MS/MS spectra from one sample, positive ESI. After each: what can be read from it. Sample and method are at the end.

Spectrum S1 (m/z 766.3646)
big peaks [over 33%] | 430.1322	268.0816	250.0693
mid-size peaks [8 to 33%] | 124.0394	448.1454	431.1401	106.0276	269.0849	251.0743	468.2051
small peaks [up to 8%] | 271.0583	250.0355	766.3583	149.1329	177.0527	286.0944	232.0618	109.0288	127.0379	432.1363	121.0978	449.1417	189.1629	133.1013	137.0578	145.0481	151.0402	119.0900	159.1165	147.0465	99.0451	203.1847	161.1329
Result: Small ions: 149.1329 C11H17+, 124.0394 C6H6NO2+, 109.0288 C6H5O2+. Observed at 5.1 min.

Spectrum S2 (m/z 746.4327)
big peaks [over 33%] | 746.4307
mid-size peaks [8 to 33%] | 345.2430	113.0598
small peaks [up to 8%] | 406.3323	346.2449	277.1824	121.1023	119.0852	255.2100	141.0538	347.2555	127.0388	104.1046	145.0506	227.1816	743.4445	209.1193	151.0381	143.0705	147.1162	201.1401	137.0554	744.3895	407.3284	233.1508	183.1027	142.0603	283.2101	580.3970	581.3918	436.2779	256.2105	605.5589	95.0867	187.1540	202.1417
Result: Small ions: 143.0705 C7H11O3+, 127.0388 C6H7O3+, 119.0852 C9H11+, 113.0598 C6H9O2+. Observed at 4.5 min.

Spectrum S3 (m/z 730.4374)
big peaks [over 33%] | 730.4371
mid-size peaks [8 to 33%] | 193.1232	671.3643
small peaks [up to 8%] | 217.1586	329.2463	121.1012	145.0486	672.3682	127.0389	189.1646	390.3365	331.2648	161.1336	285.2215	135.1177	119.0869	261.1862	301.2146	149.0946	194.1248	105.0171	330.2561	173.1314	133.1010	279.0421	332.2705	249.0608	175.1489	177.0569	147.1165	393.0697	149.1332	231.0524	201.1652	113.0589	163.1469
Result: Losses from the precursor: C3H9N to 671.3643. Small ions: 149.1332 C11H17+, 147.1165 C11H15+, 133.1010 C10H13+, 127.0389 C6H7O3+, 121.1012 C9H13+. Observed at 5.0 min.

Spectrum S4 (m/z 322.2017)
big peaks [over 33%] | 137.0595 [C8H9O2+ (loss of C10H19NO2)]
mid-size peaks [8 to 33%] | 177.0564	152.0708 [C8H10NO2+ (loss of C10H18O2)]	145.0271	134.0597 [C8H8NO+ (loss of C10H20O3)]	141.1268 [C9H17O+ (loss of C9H11NO3)]
small peaks [up to 8%] | 149.0611	127.0358	85.0276 [C4H5O2+]	138.0621	122.0385	117.0313	169.1274	97.0312	133.1052
Result: C18H28NO4+; most likely C18H27NO4 as [M+H]+. No structure assigned. Observed at 5.2 min.

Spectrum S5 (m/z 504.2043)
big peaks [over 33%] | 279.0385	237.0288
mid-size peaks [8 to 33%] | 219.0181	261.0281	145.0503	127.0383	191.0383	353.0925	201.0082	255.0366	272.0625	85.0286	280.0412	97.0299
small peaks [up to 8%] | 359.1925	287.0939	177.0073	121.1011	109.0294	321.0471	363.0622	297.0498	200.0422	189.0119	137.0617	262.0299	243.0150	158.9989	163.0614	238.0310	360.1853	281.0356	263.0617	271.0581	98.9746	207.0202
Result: Small ions: 121.1011 C9H13+, 85.0286 C4H5O2+. Observed at 4.8 min.

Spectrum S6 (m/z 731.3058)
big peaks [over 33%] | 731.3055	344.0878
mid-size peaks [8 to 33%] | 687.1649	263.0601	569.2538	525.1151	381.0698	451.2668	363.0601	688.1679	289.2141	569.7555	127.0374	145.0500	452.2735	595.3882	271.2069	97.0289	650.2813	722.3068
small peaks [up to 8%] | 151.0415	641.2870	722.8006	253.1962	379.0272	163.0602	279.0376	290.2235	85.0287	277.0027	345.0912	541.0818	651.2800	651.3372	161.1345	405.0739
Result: Losses from the precursor: C6H10O5 to 569.2538. Small ions: 97.0289 C5H5O2+, 85.0287 C4H5O2+. Observed at 4.2 min.

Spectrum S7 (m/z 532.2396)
big peaks [over 33%] | 268.0812 [C12H14NO6+]	124.0396 [C6H6NO2+]	250.0702 [C12H12NO5+]	106.0286 [C6H4NO+]
mid-size peaks [8 to 33%] | 109.0287 [C6H5O2+]	269.0847	127.0383 [C6H7O3+]	251.0739	430.1350 [C18H24NO11+ (loss of C6H14O)]
small peaks [up to 8%] | 125.0427	286.0928 [C12H16NO7+]	232.0604 [C12H10NO4+]	97.0287 [C5H5O2+]	85.0288 [C4H5O2+]	81.0334	107.0318	78.0339	431.1395	208.0598	412.1255	145.0476	166.0484	151.0381	207.0683
Result: C24H38NO12+; most likely C24H37NO12 as [M+H]+. No structure assigned. Observed at 4.2 min.

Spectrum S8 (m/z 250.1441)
big peaks [over 33%] | 145.0284	177.0542 [C10H9O3+ (loss of C4H11N)]	137.0596 [C8H9O2+ (loss of C6H11NO)]	117.0336 [C8H5O+ (loss of C6H15NO2)]
mid-size peaks [8 to 33%] | 149.0593 [C9H9O2+ (loss of C5H11NO)]	178.0551
small peaks [up to 8%] | 134.0370	250.1444 [C14H20NO3+ precursor]	136.0527	122.0352	89.0393 [C7H5+ (loss of C7H15NO3)]	163.0360	146.0324	135.0408	118.0361	91.0531	138.0642	150.0649	94.0422	151.0729	162.0285	194.0795	106.0411
Result: Ion formula C14H20NO3+; adduct and structure open. Observed at 4.7 min.

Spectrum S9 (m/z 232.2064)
big peaks [over 33%] | 232.2062 [C16H26N+ precursor]	189.1520 [C13H19N+•]
mid-size peaks [8 to 33%] | 147.1038 [C10H13N+•]
small peaks [up to 8%] | 190.1566	146.0978	188.1445 [C13H18N+ (loss of C3H8)]	202.1576	148.1071	161.1204	174.1297	160.1131	191.1602	145.0854	175.1346
Result: Best ion formula, uncertain: C16H26N+. The call may need more than this one scan. Observed at 5.1 min.

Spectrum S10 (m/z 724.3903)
big peaks [over 33%] | 124.1122 [C8H14N+]	724.3895 [C37H58NO13+ precursor]	458.3270 [C28H44NO4+]
mid-size peaks [8 to 33%] | 145.0491 [C6H9O4+]	459.3311	125.1152	460.3465	127.0393 [C6H7O3+]
small peaks [up to 8%] | 476.3368 [C28H46NO5+]	163.0656	325.1103	238.1435 [C13H20NO3+]	440.3163	151.0397	177.0552	477.3357	96.0830	461.3459	140.1078	207.0663	133.1028	458.2662	147.1148	722.3680	161.1315	121.1029	462.3625
Result: Best ion formula, uncertain: C37H58NO13+. Observed at 4.4 min.

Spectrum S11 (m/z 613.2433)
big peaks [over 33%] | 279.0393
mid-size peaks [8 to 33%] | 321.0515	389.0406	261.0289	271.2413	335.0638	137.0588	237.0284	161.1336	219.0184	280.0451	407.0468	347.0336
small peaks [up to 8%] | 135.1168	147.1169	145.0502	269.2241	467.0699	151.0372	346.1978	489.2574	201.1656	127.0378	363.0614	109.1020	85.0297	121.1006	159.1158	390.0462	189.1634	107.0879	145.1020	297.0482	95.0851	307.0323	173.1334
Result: Small ions: 147.1169 C11H15+, 135.1168 C10H15+. Observed at 4.8 min.

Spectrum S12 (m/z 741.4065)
big peaks [over 33%] | 269.2266 [C20H29+]
mid-size peaks [8 to 33%] | 129.0541 [C6H9O3+]	270.2325	147.0662 [C6H11O4+]	85.0294 [C4H5O2+]	161.1329 [C12H17+]	159.1169 [C12H15+]	201.1637 [C15H21+]	287.2390	415.2856 [C26H39O4+]	173.1341	255.2097	147.1164 [C11H15+]	271.0616	145.0999	175.1484 [C13H19+]	213.1632 [C16H21+]	199.1519	119.0858 [C9H11+]	435.2732 [C25H39O6+]	157.1015 [C12H13+]
small peaks [up to 8%] | 107.0863 [C8H11+]	267.2113 [C20H27+]	271.2382	133.1021 [C10H13+]	227.1797 [C17H23+]	153.0535	185.1312	151.0412	149.1332 [C11H17+]	71.0496 [C4H7O+]	239.0940	109.1016 [C8H13+]	187.1490 [C14H19+]	275.1126 [C12H19O7+]	121.1023
Result: C38H61O14+; most likely C38H60O14 as [M+H]+. No structure assigned. Observed at 4.4 min.

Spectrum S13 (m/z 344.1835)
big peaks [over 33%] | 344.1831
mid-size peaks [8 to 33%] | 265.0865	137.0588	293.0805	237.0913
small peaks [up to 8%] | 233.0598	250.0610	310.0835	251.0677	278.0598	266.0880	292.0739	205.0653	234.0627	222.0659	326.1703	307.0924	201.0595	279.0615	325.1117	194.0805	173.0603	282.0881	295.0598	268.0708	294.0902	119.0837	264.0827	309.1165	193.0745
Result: Best ion formula, uncertain: C18H27NNaO4+. A better scan would help confirm this. Observed at 4.5 min.

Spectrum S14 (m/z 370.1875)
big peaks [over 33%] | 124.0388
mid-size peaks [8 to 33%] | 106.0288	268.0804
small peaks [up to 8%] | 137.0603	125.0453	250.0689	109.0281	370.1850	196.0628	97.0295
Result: Small ions: 137.0603 C8H9O2+. Observed at 4.7 min.

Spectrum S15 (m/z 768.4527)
big peaks [over 33%] | 124.1120 [C8H14N+]	768.4550 [C40H66NO13+ precursor]	426.3365 [C28H44NO2+]
mid-size peaks [8 to 33%] | 444.3477 [C28H46NO3+]	427.3338	428.3488	177.0555 [C10H9O3+]
small peaks [up to 8%] | 137.0599 [C8H9O2+]	145.0490 [C6H9O4+]	279.0415	445.3513	249.0583	127.0375	450.1992	429.3563	468.2143	358.2758	125.1156	149.1306	430.1335	307.2101	163.0583	124.0819	135.0789	268.0861	145.1073	147.0437
Result: A weak lead: Hex2Cer 28:6;O2, C40H65NO13, [M+H]+. Observed at 5.2 min.

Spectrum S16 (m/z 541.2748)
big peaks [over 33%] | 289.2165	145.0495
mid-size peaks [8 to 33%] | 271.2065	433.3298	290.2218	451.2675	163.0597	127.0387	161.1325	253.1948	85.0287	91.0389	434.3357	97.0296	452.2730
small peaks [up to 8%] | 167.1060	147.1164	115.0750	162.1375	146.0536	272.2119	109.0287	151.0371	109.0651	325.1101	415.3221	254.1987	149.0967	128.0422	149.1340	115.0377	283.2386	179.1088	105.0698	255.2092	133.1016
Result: Small ions: 161.1325 C12H17+, 147.1164 C11H15+, 91.0389 C3H7O3+, 85.0287 C4H5O2+. Observed at 4.2 min.

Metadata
Source given for the study: food metagenome
MS platform: maXis
Material: food
Method: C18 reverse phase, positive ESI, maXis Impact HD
Extract: ethanol-water
Dataset: GFOP - Food - Plate1-26;28
Tags: Food, Global FoodOmics, GFOP, Beverage
